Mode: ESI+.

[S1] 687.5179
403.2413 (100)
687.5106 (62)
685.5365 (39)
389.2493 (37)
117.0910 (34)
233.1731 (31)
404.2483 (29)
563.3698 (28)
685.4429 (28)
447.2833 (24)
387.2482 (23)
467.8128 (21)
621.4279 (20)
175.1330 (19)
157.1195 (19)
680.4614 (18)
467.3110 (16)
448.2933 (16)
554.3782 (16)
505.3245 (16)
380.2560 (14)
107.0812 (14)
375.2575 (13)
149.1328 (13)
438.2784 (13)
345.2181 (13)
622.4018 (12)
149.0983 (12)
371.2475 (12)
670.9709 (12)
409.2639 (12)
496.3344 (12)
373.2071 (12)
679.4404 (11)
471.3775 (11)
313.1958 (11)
By mass alone: 149.1328 C11H17+, 117.0910 C6H13O2+, 107.0812 C3H11N2O2+. RT = 782 s

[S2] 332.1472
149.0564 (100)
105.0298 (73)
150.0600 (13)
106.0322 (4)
Tentative composition C18H22NO5+. A better scan would help confirm this. Some main peaks are unassigned, so the spectrum may be mixed. RT = 787 s

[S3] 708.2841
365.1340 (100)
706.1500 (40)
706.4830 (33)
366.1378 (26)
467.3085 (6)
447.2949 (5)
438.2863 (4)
Tentative composition C40H44NaO10+. What was isolated is the M+1 isotope of that ion. RT = 791 s

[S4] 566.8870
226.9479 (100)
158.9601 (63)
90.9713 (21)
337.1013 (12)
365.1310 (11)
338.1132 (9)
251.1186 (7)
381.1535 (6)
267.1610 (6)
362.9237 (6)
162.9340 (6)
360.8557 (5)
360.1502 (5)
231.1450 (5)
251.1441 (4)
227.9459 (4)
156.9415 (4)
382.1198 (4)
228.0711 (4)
Probably not a sample metabolite as such: salt cluster ion, C8O8F12Na5+. RT = 796 s

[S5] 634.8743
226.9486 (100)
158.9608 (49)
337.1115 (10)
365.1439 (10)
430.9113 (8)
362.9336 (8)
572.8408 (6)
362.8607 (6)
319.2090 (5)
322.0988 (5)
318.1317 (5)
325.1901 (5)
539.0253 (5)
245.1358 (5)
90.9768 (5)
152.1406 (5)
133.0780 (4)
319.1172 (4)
Reads as inorganic or metal-containing ion. A better scan would help confirm this. RT = 796 s

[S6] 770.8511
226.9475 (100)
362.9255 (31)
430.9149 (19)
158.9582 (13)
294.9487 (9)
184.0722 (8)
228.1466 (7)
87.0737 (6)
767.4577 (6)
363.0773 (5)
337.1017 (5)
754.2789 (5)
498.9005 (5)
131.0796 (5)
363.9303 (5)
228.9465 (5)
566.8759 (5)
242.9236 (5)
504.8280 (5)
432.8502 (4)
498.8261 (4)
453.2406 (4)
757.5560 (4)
Probably not a sample metabolite as such: salt cluster ion, C11H7O18F6Na10+. A better scan would help confirm this. RT = 797 s

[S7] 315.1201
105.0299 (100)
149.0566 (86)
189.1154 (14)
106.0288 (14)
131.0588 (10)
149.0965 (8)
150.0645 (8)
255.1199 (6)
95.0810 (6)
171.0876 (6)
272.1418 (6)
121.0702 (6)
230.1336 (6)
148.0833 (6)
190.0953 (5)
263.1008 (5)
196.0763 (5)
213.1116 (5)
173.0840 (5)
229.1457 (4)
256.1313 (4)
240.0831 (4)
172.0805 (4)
Composition C18H19O5+; not identified further. Some main peaks are unassigned, so the spectrum may be mixed. RT = 798 s

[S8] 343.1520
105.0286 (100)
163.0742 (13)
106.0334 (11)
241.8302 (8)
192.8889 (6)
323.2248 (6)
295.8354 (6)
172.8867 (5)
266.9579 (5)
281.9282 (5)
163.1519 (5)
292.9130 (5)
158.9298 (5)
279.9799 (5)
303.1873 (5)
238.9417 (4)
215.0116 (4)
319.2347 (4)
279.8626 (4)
Composition C20H23O5+; not identified further. A better scan would help confirm this. Some main peaks are unassigned, so the spectrum may be mixed. RT = 807 s

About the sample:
Source: Homo sapiens
Acquired on: maXis
Study design: Swab samples from pediatric cystic fibrosis patients were profiled by LC-MS/MS for metabolomics.
This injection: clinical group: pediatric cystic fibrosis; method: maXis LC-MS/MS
Dataset: Pediatric CF samples
Accession: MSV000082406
